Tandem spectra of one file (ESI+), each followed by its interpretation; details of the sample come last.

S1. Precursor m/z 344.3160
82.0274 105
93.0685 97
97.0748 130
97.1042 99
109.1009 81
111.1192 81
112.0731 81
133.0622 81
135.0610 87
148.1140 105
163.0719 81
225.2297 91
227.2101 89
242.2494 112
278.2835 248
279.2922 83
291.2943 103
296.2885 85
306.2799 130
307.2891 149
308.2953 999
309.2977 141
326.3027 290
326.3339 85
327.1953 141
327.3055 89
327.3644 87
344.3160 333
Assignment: Tentative composition C20H42NO3+. A better scan would help confirm this. RT 5.5 min.
Peak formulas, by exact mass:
- 344.3160: precursor
- 308.2953: C20H38NO+ loss of 2 H2O
- 278.2835: C19H36N+ loss of CH6O3
- 242.2494: C15H32NO+
- 109.1009: C8H13+

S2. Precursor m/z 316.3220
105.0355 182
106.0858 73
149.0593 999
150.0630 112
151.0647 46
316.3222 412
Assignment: Tentative composition C19H42NO2+. A better scan would help confirm this. RT 5.5 min.

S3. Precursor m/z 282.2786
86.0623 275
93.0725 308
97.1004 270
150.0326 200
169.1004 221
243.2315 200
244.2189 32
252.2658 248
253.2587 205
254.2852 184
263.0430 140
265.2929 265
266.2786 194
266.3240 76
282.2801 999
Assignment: Mass differences fit CH2O to 252.2658. Fragments with one fitting formula: 97.1004 C7H13+. RT 5.5 min.

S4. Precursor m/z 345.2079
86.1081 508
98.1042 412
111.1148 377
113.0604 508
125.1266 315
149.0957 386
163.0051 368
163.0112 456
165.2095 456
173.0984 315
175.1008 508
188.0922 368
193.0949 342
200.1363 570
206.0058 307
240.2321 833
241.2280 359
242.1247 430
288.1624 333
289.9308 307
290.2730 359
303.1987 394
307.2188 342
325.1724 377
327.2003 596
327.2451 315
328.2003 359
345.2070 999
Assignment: Tentative composition C21H29O4+. Some main peaks are unassigned, so the spectrum may be mixed. RT 5.6 min.

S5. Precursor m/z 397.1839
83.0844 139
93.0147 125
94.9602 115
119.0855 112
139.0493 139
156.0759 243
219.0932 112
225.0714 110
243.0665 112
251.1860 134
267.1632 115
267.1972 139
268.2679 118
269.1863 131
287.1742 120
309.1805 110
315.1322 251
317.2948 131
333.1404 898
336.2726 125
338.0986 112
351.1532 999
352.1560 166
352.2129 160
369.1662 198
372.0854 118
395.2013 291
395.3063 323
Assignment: Fragments with one fitting formula: 119.0855 C9H11+, 83.0844 C6H11+. RT 5.6 min.

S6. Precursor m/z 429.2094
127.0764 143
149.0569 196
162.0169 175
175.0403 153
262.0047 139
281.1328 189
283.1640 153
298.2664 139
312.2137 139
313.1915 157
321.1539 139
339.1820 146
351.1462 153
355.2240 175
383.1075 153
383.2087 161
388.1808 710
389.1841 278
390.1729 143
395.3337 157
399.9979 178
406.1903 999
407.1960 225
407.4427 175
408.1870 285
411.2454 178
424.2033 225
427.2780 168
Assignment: Fragments with one fitting formula: 127.0764 C7H11O2+. RT 5.6 min.

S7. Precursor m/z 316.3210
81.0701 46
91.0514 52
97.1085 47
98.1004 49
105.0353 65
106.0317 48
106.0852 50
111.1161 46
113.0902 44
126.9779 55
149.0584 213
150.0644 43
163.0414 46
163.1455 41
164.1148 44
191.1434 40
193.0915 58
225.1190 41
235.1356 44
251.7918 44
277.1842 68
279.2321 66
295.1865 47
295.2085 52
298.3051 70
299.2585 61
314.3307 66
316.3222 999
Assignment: Fragments with one fitting formula: 111.1161 C8H15+, 106.0852 C4H12NO2+, 81.0701 C6H9+. RT 5.6 min.

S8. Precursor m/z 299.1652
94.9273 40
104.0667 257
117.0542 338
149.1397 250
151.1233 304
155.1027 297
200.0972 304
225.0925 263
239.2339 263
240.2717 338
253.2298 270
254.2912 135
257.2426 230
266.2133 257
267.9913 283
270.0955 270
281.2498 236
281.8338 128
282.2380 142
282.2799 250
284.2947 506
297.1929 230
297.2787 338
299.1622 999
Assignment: Fragments with one fitting formula: 151.1233 C9H15N2+, 117.0542 C5H9O3+. RT 5.6 min.

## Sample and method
Sample origin: Homo sapiens
MS platform: maXis
Material: hand skin swab
Clinical group: healthy
Extract: ethanol-water (1:1)
Method: C18 reverse phase, ESI positive, maXis
Project: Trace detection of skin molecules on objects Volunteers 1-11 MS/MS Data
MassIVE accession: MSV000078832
